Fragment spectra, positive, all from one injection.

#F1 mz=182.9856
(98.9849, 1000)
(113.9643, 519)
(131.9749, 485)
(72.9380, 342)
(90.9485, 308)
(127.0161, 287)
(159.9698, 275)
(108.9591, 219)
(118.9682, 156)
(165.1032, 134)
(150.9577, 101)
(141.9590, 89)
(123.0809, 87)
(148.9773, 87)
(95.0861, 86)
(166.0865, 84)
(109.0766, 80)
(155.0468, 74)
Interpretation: Reads as inorganic or metal-containing ion. tR 1307 s.

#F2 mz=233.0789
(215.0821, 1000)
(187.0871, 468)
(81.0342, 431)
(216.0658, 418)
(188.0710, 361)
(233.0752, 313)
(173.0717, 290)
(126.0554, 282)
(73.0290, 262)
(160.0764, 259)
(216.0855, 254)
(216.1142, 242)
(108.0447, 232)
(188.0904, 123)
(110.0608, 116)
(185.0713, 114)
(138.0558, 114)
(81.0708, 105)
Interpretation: Ion formula probably C11H14NaO4+. This scan alone may not settle the call. Much of the strong signal is not assigned to this ion. tR 1307 s.

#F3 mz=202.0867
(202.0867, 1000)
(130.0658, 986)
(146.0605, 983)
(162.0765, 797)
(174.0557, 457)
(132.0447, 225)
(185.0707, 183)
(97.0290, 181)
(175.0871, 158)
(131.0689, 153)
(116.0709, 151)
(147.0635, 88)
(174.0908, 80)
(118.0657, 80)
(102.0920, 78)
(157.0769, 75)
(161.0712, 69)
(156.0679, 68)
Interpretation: Ion formula probably C12H12NO2+. The call may need more than this one scan. tR 1308 s.
Fragment ions: 202.0867 precursor | 174.0557 C10H8NO2+ (C2H4 lost) | 146.0605 C9H8NO+ (C3H4O lost) | 132.0447 C8H6NO+ (C4H6O lost) | 130.0658 C9H8N+ (C3H4O2 lost) | 118.0657 C8H8N+ (C4H4O2 lost) | 97.0290 C5H5O2+

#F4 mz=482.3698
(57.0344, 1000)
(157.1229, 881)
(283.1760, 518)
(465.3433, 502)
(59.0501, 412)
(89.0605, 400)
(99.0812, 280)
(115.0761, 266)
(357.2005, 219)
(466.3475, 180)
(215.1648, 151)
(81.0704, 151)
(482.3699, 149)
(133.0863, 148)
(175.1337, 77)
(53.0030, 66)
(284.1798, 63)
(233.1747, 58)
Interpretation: C24H52NO8+; most likely C24H48O8 as [M+NH4]+. No structure assigned. tR 1308 s.
Fragment ions: 482.3699 precursor | 465.3433 C24H49O8+ (NH3 lost) | 283.1760 C12H27O7+ | 215.1648 C12H23O3+ | 175.1337 C9H19O3+ | 157.1229 C9H17O2+ | 133.0863 C6H13O3+ | 115.0761 C6H11O2+ | 99.0812 C6H11O+ | 89.0605 C4H9O2+ | 81.0704 C6H9+ | 59.0501 C3H7O+ | 57.0344 C3H5O+ | 53.0030 C3HO+

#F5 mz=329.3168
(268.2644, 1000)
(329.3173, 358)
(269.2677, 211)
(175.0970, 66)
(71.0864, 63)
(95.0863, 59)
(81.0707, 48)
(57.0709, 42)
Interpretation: Likely N,N-dimethyl-3-(tetradecanoylamino)propan-1-amine oxide, CCCCCCCCCCCCCC(=O)NCCC[N+](C)(C)[O-] or a close isomer (C19H40N2O2, [M+H]+). Class: Fatty Acyls. tR 1308 s.
Fragment ions: 329.3173 precursor | 268.2644 C17H34NO+ (C2H7NO lost) | 95.0863 C7H11+ | 81.0707 C6H9+ | 71.0864 C5H11+ | 57.0709 C4H9+
Candidates for C19H40N2O2 [M+H]+, with the chance of each: N,N-dimethyl-3-(tetradecanoylamino)propan-1-amine oxide, CCCCCCCCCCCCCC(=O)NCCC[N+](C)(C)[O-] 0.71 | something else 0.29

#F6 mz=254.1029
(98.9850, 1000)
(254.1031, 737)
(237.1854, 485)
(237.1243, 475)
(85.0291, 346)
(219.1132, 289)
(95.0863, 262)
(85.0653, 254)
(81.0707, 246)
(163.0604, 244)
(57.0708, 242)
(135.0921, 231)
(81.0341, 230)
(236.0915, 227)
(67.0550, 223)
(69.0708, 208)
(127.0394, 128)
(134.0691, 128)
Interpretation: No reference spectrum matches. No formula scored well. Low-mass fragments fit 135.0921 C8H11N2+, 127.0394 C6H7O3+, 95.0863 C7H11+, 85.0653 C5H9O+, 85.0291 C4H5O2+, 81.0707 C6H9+, 81.0341 C5H5O+, 67.0550 C5H7+. tR 1309 s.

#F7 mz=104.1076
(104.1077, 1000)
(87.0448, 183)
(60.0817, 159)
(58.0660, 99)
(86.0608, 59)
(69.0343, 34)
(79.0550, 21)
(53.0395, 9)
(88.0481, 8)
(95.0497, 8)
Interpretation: Ion formula C5H14NO+; adduct and structure open. tR 1309 s.

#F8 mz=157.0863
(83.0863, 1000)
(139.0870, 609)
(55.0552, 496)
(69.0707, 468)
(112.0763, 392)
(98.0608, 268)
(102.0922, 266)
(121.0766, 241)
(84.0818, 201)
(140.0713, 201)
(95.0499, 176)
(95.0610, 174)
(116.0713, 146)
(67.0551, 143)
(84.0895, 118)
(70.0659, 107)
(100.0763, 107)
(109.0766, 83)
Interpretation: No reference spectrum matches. No formula scored well. Neutral losses: C2H2O3 to 83.0863. Low-mass fragments fit 116.0713 C5H10NO2+, 112.0763 C6H10NO+, 109.0766 C6H9N2+, 100.0763 C5H10NO+, 98.0608 C5H8NO+, 95.0610 C5H7N2+, 95.0499 C6H7O+, 83.0863 C6H11+, 69.0707 C5H9+. tR 1309 s.

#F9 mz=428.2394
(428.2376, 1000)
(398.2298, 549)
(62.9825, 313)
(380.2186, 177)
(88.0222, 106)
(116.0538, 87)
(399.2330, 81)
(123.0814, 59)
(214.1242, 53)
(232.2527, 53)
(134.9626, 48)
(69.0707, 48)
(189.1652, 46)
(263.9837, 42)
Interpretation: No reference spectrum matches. No formula scored well. Neutral losses: CH2O to 398.2298. Low-mass fragments fit 123.0814 C8H11O+, 69.0707 C5H9+. tR 1310 s.

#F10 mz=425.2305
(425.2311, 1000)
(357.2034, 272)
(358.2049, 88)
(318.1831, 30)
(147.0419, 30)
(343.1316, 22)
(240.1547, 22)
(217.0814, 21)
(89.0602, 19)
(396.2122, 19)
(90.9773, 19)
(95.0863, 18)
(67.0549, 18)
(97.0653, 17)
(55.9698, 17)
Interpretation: Ion formula C24H34NaO5+; adduct and structure open. This ion alone may not settle the call. tR 1311 s.

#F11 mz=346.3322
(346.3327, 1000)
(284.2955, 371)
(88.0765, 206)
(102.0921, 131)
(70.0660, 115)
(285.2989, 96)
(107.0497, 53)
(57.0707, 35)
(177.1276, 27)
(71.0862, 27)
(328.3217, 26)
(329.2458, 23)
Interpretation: [M+H]+ of C20H43NO3; a weak lead is 2-[2-(2-hydroxyethoxy)ethyl-tetradecylamino]ethanol, CCCCCCCCCCCCCCN(CCO)CCOCCO or something close to it. tR 1311 s.
Fragment ions: 346.3327 precursor | 284.2955 C18H38NO+ (C2H6O2 lost) | 102.0921 C5H12NO+ | 88.0765 C4H10NO+ | 71.0862 C5H11+ | 70.0660 C4H8N+ | 57.0707 C4H9+
Candidates for C20H43NO3 [M+H]+, with the chance of each: 2-[2-(2-hydroxyethoxy)ethyl-tetradecylamino]ethanol, CCCCCCCCCCCCCCN(CCO)CCOCCO 0.52 | something else 0.48

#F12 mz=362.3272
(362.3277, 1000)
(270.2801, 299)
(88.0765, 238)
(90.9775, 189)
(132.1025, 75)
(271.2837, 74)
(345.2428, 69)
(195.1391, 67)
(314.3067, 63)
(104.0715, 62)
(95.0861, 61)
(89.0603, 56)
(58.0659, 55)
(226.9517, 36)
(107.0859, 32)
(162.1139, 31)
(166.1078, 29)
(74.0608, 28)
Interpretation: Ion formula probably C20H44NO4+. tR 1312 s.
Fragment ions: 362.3277 precursor | 314.3067 C19H40NO2+ (CH4O2 lost) | 270.2801 C17H36NO+ (C3H8O3 lost) | 195.1391 C12H19O2+ | 166.1078 C6H16NO4+ | 162.1139 C7H16NO3+ | 132.1025 C6H14NO2+ | 107.0859 C8H11+ | 104.0715 C4H10NO2+ | 95.0861 C7H11+ | 88.0765 C4H10NO+ | 74.0608 C3H8NO+ | 58.0659 C3H8N+

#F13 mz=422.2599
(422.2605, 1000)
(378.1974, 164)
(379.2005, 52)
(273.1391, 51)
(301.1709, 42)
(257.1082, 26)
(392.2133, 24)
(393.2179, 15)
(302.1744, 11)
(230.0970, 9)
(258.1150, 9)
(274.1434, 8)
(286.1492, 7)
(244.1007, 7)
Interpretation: C29H32N3+; most likely C29H31N3 as [M+H]+. No structure assigned. Class: Benzene and substituted derivatives. tR 1312 s.
Fragment ions: 422.2605 precursor | 392.2133 C27H26N3+ (C2H6 lost) | 378.1974 C26H24N3+ (C3H8 lost) | 301.1709 C21H21N2+ | 257.1082 C18H13N2+ | 230.0970 C17H12N+
Candidates, with the chance of each: CCN=C1C=CC(=C(c2ccc(NCC)cc2)c2ccc(NCC)cc2)c2ccccc21 as [M+H]+ 0.45 | victoria blue R, CCNc1ccc(C(=C2C=CC(=[N+](C)C)C=C2)c2ccc(N(C)C)cc2)c2ccccc12 as [M+H]+ 0.21 | something else 0.34

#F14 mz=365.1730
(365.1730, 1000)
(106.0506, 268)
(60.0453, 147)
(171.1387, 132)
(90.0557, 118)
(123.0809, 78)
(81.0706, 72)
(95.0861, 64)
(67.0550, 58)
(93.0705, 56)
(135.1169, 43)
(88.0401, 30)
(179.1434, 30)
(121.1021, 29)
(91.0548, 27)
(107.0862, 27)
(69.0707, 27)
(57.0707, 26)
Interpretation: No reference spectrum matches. No formula scored well. Low-mass fragments fit 171.1387 C10H19O2+, 123.0809 C8H11O+, 121.1021 C9H13+, 107.0862 C8H11+, 106.0506 C3H8NO3+, 95.0861 C7H11+, 93.0705 C7H9+, 91.0548 C7H7+, 90.0557 C3H8NO2+, 88.0401 C3H6NO2+, 81.0706 C6H9+, 69.0707 C5H9+, 67.0550 C5H7+. tR 1312 s.

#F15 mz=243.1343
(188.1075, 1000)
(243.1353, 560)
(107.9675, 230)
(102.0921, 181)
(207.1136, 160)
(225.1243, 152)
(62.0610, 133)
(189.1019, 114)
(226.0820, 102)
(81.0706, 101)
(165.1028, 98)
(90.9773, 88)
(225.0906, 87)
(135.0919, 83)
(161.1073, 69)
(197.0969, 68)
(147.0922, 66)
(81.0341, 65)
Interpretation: Ion formula probably C11H19N2O4+. tR 1313 s.

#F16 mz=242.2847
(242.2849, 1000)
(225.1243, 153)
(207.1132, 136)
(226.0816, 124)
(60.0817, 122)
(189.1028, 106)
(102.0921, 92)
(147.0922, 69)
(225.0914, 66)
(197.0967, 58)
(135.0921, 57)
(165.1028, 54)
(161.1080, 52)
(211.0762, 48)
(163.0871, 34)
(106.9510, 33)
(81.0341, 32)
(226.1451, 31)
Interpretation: Ion formula probably C16H36N+. tR 1314 s.

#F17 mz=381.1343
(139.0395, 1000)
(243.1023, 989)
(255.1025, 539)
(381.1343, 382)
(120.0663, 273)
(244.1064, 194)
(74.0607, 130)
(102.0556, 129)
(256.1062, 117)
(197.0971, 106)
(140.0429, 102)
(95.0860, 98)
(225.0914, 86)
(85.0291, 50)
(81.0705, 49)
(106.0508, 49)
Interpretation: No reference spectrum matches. No formula scored well. Low-mass fragments fit 139.0395 C7H7O3+, 120.0663 C4H10NO3+, 102.0556 C4H8NO2+, 95.0860 C7H11+, 74.0607 C3H8NO+. tR 1314 s.

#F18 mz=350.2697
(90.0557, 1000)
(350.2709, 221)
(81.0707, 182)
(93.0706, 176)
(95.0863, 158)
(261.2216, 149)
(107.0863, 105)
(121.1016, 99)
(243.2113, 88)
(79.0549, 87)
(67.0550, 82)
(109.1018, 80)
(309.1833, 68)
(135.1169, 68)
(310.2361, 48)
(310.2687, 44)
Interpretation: A weak lead: FA 18:3 amide of alanine, C21H35NO3, [M+H]+. tR 1314 s.
Fragment ions: 350.2709 precursor | 243.2113 C18H27+ | 135.1169 C10H15+ | 121.1016 C9H13+ | 109.1018 C8H13+ | 107.0863 C8H11+ | 95.0863 C7H11+ | 93.0706 C7H9+ | 90.0557 C3H8NO2+ | 81.0707 C6H9+ | 79.0549 C6H7+ | 67.0550 C5H7+

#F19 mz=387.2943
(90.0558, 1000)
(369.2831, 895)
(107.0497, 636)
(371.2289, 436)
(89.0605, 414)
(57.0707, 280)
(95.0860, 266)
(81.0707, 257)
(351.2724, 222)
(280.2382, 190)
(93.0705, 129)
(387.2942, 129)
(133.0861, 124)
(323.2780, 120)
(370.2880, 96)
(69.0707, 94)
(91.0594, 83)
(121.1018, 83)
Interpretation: Ion formula probably C21H40NO5+. The selected precursor is its M+1 isotope peak. tR 1314 s.

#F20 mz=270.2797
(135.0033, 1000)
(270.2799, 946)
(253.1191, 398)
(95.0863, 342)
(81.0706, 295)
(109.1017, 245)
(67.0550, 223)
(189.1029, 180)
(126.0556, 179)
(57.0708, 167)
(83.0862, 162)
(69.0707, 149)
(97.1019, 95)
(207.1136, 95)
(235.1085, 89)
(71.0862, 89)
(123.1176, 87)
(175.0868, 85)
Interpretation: Ion formula probably C17H36NO+. tR 1316 s.

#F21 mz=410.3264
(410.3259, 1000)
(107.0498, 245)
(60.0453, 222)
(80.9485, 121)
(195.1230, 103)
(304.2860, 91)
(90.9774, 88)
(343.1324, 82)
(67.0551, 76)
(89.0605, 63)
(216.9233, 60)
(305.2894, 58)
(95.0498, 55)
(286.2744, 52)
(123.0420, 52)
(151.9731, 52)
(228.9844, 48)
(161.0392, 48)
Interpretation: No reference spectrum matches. No formula scored well. Low-mass fragments fit 107.0498 C7H7O+, 95.0498 C6H7O+, 89.0605 C4H9O2+. Commonly read as 89.0605 (polyethylene glycol unit), though other structures fit. tR 1316 s.

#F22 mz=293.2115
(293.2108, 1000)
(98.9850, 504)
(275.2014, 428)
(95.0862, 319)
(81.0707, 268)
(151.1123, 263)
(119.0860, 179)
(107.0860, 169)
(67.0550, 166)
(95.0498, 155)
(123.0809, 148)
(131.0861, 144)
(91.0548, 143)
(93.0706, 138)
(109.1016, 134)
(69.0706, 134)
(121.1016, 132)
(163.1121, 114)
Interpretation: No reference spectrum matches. No formula scored well. Neutral losses: H2O to 275.2014. Low-mass fragments fit 151.1123 C10H15O+, 131.0861 C10H11+, 123.0809 C8H11O+, 121.1016 C9H13+, 119.0860 C9H11+, 109.1016 C8H13+, 107.0860 C8H11+, 95.0862 C7H11+, 95.0498 C6H7O+, 93.0706 C7H9+, 91.0548 C7H7+, 81.0707 C6H9+, 69.0706 C5H9+, 67.0550 C5H7+. Commonly read as 91.0548 (benzyl or tropylium), though other structures fit. tR 1317 s.

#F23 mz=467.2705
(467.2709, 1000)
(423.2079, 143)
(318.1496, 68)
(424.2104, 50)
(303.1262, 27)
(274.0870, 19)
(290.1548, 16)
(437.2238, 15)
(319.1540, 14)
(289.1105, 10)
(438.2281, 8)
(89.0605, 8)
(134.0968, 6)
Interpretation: C31H35N2O2+; most likely C31H34N2O2 as [M+H]+. No structure assigned. tR 1318 s.
Fragment ions: 467.2709 precursor | 437.2238 C29H29N2O2+ (C2H6 lost) | 423.2079 C28H27N2O2+ (C3H8 lost) | 318.1496 C21H20NO2+ | 303.1262 C20H17NO2+• | 290.1548 C20H20NO+ | 274.0870 C18H12NO2+ | 134.0968 C9H12N+

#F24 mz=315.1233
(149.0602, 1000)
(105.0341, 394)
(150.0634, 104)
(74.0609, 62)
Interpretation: Likely Diethylene glycol dibenzoate, O=C(OCCOCCOC(=O)c1ccccc1)c1ccccc1 (C18H18O5, [M+H]+). tR 1318 s.
Fragment ions: 149.0602 C9H9O2+ | 105.0341 C7H5O+ benzoyl
Candidates for C18H18O5 [M+H]+, with the chance of each: Diethylene glycol dibenzoate, O=C(OCCOCCOC(=O)c1ccccc1)c1ccccc1 0.84 | something else 0.16

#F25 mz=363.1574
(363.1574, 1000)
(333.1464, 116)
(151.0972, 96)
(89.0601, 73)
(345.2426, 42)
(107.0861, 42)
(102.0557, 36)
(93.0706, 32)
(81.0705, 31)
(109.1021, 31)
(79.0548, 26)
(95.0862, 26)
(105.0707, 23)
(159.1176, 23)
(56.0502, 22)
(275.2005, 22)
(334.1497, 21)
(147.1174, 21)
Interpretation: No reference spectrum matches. No formula scored well. Low-mass fragments fit 159.1176 C12H15+, 151.0972 C6H15O4+, 147.1174 C11H15+, 109.1021 C8H13+, 107.0861 C8H11+, 105.0707 C8H9+, 102.0557 C4H8NO2+, 95.0862 C7H11+, 93.0706 C7H9+, 89.0601 C4H9O2+, 81.0705 C6H9+, 79.0548 C6H7+, 56.0502 C3H6N+. Commonly read as 89.0601 (polyethylene glycol unit), though other structures fit. tR 1319 s.

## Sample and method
Source: Cyrtopodium glutiniferum
Mass spectrometer: Q Exactive Plus
Preparation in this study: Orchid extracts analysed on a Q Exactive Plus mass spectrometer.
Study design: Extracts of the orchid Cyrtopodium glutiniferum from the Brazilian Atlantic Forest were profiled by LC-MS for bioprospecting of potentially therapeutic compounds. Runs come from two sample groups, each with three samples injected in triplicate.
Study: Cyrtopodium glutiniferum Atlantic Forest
